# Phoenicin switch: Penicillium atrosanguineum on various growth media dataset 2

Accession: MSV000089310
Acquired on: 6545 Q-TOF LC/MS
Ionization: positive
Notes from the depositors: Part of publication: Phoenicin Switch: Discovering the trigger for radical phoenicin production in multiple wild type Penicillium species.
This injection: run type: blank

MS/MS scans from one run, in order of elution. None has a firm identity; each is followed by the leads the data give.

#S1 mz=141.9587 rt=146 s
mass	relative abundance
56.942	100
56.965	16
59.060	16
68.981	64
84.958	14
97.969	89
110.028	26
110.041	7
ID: Reads as inorganic or metal-containing ion.

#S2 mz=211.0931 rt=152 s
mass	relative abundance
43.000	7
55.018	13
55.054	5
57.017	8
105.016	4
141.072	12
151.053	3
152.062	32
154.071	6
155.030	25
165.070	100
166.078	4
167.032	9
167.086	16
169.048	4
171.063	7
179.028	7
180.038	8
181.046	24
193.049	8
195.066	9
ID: Mass differences fit C4H8 to 155.030. Low-mass fragments fit 55.018 C3H3O+. Formula: undetermined. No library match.

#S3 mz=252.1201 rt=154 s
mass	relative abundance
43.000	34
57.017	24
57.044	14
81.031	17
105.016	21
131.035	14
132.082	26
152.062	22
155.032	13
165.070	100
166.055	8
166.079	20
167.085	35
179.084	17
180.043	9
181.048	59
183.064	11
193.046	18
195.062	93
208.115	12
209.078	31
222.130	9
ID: Mass differences fit C3H9N to 193.046. Low-mass fragments fit 57.044 C2H5N2+. Formula: undetermined. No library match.
